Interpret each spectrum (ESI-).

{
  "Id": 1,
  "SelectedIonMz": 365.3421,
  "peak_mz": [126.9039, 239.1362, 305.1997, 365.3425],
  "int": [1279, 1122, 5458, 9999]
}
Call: Ion formula probably C24H45O2-. Retention time: 10.3 min.

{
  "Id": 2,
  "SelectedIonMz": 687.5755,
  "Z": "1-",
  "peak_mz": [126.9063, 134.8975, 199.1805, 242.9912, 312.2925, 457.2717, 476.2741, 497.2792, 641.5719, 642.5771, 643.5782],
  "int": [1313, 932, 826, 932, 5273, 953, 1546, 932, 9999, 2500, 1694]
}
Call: Ion formula probably C40H79O8-. This scan alone may not settle the call. The spectrum may be mixed. Retention time: 10.3 min.

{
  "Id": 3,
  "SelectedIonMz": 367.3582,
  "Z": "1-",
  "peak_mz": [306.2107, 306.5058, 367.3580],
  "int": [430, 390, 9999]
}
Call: Ion formula probably C24H47O2-. This scan alone may not settle the call. Retention time: 10.4 min.

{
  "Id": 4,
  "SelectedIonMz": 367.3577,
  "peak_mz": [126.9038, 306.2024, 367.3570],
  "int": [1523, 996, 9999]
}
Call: Ion formula probably C24H47O2-. Retention time: 10.3 min.

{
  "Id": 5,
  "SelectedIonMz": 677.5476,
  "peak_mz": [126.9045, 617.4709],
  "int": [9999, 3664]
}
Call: Reads as inorganic or metal-containing ion. This scan alone may not settle the call. Confidence 0.78. Retention time: 10.4 min.

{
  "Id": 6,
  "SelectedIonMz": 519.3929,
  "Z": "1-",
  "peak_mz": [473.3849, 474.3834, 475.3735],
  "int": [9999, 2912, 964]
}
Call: Composition C28H55O8-; not identified further. This scan alone may not settle the call. Confidence 0.96. Retention time: 10.5 min.
Annotated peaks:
  m/z 473.3849 C27H53O6- (loss of CH2O2)

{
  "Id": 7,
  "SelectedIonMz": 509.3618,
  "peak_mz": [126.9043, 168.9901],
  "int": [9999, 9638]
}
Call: Ion formula probably C27H54ClO6-. This ion alone may not settle the call. Retention time: 10.3 min.

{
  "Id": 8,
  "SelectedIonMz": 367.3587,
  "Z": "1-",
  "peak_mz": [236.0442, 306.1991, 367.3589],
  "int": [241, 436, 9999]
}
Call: Ion formula probably C24H47O2-. This scan alone may not settle the call. Retention time: 10.5 min.

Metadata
Source: Asparagopsis taxiformis
Mass spectrometer: Bruker timsTOF
Time: Summer
Sampling year: 2021
Material: gametophyte thalli
Sample metadata: site: Bat galim; fractiontype: B'
Study: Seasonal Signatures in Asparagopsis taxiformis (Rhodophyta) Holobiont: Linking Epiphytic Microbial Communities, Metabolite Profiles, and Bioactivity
